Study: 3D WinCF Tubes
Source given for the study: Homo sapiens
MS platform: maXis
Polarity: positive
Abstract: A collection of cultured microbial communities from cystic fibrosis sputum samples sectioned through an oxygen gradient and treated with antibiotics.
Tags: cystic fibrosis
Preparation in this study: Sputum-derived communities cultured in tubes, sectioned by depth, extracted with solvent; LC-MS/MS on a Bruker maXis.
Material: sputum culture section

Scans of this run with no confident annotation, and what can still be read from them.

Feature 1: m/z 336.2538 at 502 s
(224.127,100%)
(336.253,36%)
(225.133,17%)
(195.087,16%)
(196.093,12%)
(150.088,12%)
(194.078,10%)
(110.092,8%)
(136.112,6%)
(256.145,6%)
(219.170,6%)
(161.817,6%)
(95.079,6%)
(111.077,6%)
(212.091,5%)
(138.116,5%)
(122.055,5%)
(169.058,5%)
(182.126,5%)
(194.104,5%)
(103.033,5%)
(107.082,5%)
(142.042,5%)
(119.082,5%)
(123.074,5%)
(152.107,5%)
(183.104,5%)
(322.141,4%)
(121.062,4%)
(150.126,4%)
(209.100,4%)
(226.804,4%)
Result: Likely formula C20H33NO3 ([M+H]+, ion C20H34NO3+). Estimated probability 0.78.
Peaks: 136.112 C9H14N+ | 150.126 C10H16N+ | 152.107 C9H14NO+ | 224.127 C12H18NO3+ | 336.253 C20H34NO3+ (precursor)

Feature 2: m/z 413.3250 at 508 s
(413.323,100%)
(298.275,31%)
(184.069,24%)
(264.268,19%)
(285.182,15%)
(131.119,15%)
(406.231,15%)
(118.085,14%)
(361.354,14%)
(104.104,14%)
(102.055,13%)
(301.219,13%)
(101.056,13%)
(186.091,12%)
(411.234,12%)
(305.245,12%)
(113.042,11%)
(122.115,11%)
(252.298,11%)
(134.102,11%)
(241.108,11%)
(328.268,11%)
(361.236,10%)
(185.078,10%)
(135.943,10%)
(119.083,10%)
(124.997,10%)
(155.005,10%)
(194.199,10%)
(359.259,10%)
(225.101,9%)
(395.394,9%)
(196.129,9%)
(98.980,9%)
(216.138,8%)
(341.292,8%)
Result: Small ions: 118.085 C5H12NO2+, 102.055 C4H8NO2+.

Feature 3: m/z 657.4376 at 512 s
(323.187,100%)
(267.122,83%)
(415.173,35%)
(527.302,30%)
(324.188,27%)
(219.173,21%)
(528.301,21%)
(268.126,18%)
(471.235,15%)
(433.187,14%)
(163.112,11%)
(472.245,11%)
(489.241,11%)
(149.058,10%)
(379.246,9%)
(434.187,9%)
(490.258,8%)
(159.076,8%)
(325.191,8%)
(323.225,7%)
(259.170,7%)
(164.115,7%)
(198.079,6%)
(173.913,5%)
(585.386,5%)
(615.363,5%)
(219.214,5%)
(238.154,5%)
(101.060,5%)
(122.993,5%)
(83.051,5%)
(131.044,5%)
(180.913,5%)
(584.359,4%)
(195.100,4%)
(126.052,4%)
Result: [M+H]+ of C39H60O8; best candidate, uncertain: CC(C)(C)c1cc(CCC(=O)OCC(CO)(CO)COC(=O)CCc2cc(C(C)(C)C)c(O)c(C(C)(C)C)c2)cc(C(C)(C)C)c1O. Class: Benzene and substituted derivatives. Estimated probability 0.62.
Possible structures for C39H60O8 [M+H]+ (probability): CC(C)(C)c1cc(CCC(=O)OCC(CO)(CO)COC(=O)CCc2cc(C(C)(C)C)c(O)c(C(C)(C)C)c2)cc(C(C)(C)C)c1O: 0.62 | CC(C)(C)c1cc(CCC(=O)OCC(C)(COC(=O)CCc2cc(C(C)(C)C)c(O)c(C(C)(C)C)c2)C(O)O)cc(C(C)(C)C)c1O: 0.07 | not listed: 0.31
Peaks: 101.060 C5H9O2+ | 122.993 C2H3O6+ | 149.058 C9H9O2+ | 163.112 C11H15O+ | 195.100 C11H15O3+ | 219.173 C15H23O+ | 259.170 C17H23O2+ | 267.122 C14H19O5+ | 323.187 C18H27O5+ | 379.246 C22H35O5+ | 415.173 C23H27O7+ | 433.187 C23H29O8+ | 471.235 C27H35O7+ | 527.302 C31H43O7+

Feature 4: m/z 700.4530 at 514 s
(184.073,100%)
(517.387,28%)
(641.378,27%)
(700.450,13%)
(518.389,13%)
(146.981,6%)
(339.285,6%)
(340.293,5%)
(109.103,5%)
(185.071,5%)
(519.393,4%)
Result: Best ion formula, uncertain: C35H68NNaO9P+. This ion alone may not settle the call. Estimated probability 0.62.
Peaks: 146.981 C2H5NaO4P+ | 339.285 C19H40NaO3+ | 641.378 C32H59NaO9P+ | 700.450 C35H68NNaO9P+ (precursor)

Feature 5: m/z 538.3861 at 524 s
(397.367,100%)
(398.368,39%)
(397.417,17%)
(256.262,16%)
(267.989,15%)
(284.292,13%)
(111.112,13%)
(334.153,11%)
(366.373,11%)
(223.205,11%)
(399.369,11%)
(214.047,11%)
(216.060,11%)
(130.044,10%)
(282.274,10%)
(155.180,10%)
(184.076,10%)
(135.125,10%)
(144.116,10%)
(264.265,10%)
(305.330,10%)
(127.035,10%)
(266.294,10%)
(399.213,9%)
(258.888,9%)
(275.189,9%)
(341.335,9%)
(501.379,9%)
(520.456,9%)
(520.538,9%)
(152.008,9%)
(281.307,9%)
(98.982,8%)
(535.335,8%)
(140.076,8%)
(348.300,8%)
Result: Best ion formula, uncertain: C27H57NO7P+. Estimated probability 0.78.
Peaks: 155.180 C11H23+ | 214.047 C5H13NO6P+ | 223.205 C15H27O+ | 256.262 C16H34NO+ | 284.292 C18H38NO+ | 366.373 C24H48NO+ | 397.367 C25H49O3+

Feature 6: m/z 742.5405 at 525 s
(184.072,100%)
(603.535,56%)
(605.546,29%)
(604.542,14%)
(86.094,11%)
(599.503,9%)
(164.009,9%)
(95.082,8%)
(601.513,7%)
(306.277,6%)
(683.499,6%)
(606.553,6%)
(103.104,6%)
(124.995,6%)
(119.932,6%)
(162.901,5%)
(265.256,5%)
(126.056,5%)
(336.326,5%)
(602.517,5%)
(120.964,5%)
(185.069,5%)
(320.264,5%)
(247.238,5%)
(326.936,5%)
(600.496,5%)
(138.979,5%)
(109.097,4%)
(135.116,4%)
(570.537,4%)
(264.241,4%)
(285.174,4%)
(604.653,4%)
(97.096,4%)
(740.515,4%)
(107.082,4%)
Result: Best ion formula, uncertain: C41H77NO8P+. Estimated probability 0.81.
Peaks: 135.116 C10H15+ | 138.979 C2H4O5P+ | 164.009 C4H7NO4P+ | 306.277 C20H36NO+ | 336.326 C22H42NO+ | 599.503 C39H67O4+ | 600.496 C38H66NO4+ | 601.513 C39H69O4+ | 603.535 C39H71O4+ | 605.546 C39H73O4+ | 683.499 C39H72O7P+

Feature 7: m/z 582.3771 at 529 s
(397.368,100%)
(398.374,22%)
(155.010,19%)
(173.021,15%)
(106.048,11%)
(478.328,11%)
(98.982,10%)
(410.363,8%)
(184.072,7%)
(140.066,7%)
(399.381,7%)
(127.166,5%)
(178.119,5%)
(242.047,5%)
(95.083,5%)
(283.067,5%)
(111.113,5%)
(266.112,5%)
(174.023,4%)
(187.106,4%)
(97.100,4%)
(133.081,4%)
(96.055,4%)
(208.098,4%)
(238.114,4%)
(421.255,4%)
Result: Probably LPS 22:0, C28H56NO9P, as [M+H]+. Estimated probability 0.80.
Peaks: 97.100 C7H13+ | 155.010 C3H8O5P+ | 266.112 C10H21NO5P+ | 397.368 C25H49O3+ | 399.381 C25H51O3+ | 410.363 C25H48NO3+ | 478.328 C24H49NO6P+

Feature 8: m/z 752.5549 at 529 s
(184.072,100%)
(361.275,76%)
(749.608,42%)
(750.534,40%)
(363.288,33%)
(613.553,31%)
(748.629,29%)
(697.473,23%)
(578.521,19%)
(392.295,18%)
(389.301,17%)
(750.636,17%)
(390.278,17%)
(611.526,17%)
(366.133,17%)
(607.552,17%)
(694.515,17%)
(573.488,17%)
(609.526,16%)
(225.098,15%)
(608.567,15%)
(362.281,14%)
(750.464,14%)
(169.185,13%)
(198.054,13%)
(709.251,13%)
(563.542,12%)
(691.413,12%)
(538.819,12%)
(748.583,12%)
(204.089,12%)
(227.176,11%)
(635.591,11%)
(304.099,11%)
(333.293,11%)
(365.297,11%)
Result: Best ion formula, uncertain: C43H79NO7P+. Estimated probability 0.57.
Peaks: 198.054 C12H8NO2+ | 363.288 C23H39O3+ | 389.301 C25H41O3+ | 392.295 C27H38NO+ | 573.488 C37H65O4+ | 578.521 C33H73NO4P+ | 609.526 C41H69O3+ | 613.553 C41H73O3+ | 635.591 C41H79O4+ | 694.515 C40H73NO6P+

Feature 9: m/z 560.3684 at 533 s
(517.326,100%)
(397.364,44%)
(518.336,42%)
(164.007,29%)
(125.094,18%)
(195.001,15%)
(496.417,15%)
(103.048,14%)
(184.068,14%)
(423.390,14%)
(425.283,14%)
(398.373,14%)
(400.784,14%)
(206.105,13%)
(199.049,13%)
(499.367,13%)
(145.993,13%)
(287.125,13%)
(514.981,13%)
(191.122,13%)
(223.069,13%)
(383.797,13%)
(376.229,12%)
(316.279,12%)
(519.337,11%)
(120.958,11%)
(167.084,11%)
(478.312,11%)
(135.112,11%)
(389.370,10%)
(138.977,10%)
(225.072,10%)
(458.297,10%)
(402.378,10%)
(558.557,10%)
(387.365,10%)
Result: Probably LPE 22:0, C27H56NO7P, as [M+Na]+. Estimated probability 0.80.
Peaks: 125.094 C6H14NaO+ | 164.007 C2H8NNaO4P+ | 167.084 C13H11+ | 195.001 C3H9NaO6P+ | 199.049 C7H13NaO3P+ | 223.069 C6H17NaO5P+ | 397.364 C25H49O3+ | 458.297 C22H46NNaO5P+ | 517.326 C25H51NaO7P+ | 519.337 C25H53NaO7P+

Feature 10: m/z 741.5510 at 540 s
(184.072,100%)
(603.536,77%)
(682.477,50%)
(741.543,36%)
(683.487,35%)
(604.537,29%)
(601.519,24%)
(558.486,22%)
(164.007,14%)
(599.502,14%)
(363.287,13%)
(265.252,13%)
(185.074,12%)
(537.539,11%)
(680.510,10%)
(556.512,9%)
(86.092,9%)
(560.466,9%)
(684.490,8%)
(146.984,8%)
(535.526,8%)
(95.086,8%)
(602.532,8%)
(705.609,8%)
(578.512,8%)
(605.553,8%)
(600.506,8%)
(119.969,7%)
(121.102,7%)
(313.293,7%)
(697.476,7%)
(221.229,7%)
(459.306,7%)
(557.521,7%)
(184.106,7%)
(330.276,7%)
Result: Best ion formula, uncertain: C39H79N2NaO7P+. This scan alone may not settle the call. Estimated probability 0.74.
Peaks: 95.086 C7H11+ | 121.102 C9H13+ | 146.984 C4H4O4P+ | 164.007 C2H8NNaO4P+ | 682.477 C36H70NNaO7P+ | 741.543 C39H79N2NaO7P+ (precursor)

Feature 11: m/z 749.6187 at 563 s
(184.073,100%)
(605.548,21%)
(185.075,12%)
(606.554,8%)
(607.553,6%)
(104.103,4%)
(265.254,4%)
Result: Best ion formula, uncertain: C41H86N2O7P+. This scan alone may not settle the call. Estimated probability 0.72.

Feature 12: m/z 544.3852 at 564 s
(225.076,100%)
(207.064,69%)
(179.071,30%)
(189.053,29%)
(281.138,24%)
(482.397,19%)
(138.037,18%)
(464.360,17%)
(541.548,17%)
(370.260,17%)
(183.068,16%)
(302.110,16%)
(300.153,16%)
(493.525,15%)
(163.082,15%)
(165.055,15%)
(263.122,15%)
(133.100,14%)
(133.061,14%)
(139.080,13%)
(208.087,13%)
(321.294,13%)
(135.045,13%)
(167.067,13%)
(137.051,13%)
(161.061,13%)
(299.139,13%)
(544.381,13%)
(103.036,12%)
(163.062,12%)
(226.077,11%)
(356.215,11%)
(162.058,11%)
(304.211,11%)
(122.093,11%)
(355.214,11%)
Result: Best ion formula, uncertain: C29H54NO8+. This scan alone may not settle the call. Estimated probability 0.78.
Peaks: 133.100 C10H13+ | 135.045 C8H7O2+ | 165.055 C9H9O3+ | 179.071 C10H11O3+ | 189.053 C11H9O3+ | 207.064 C11H11O4+ | 225.076 C11H13O5+ | 281.138 C15H21O5+ | 304.211 C15H30NO5+ | 370.260 C20H36NO5+ | 464.360 C24H50NO7+ | 544.381 C29H54NO8+ (precursor)

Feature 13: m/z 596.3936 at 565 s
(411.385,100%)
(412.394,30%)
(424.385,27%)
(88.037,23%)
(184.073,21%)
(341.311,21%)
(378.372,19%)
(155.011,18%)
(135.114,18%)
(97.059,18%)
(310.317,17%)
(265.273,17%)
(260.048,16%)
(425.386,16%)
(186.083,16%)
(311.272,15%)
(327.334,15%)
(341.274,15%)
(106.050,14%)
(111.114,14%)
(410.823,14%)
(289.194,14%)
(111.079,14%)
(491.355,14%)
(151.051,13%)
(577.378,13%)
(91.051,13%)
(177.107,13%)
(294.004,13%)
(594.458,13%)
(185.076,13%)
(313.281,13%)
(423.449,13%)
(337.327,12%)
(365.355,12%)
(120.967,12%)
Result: A weak lead: PS O-23:0, C29H58NO9P, [M+H]+.

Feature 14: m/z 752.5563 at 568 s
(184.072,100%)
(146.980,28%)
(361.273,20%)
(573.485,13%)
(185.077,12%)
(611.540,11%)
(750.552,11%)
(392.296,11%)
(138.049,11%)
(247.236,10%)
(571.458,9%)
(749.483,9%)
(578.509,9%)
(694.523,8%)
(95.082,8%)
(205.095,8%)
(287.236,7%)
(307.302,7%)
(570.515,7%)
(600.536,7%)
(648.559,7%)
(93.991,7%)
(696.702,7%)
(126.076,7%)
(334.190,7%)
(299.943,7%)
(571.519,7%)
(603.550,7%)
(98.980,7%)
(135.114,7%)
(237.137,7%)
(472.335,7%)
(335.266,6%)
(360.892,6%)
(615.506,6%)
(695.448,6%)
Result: Best ion formula, uncertain: C43H79NO7P+. Estimated probability 0.74.
Peaks: 93.991 C4NO2+ | 287.236 C20H31O+ | 361.273 C23H37O3+ | 472.335 C22H51NO7P+ | 573.485 C37H65O4+ | 600.536 C39H70NO3+ | 611.540 C41H71O3+ | 615.506 C36H72O5P+

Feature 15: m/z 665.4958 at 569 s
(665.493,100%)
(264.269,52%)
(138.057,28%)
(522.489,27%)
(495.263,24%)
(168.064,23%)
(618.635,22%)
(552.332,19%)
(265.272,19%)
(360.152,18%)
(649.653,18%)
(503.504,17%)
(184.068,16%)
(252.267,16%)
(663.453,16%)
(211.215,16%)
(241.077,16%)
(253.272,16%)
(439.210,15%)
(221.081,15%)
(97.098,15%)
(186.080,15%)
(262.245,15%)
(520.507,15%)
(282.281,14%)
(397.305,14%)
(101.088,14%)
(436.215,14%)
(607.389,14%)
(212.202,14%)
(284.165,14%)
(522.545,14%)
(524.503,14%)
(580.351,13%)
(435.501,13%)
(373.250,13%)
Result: Best ion formula, uncertain: C35H71NO8P+. What was isolated is the M+1 isotope of that ion.
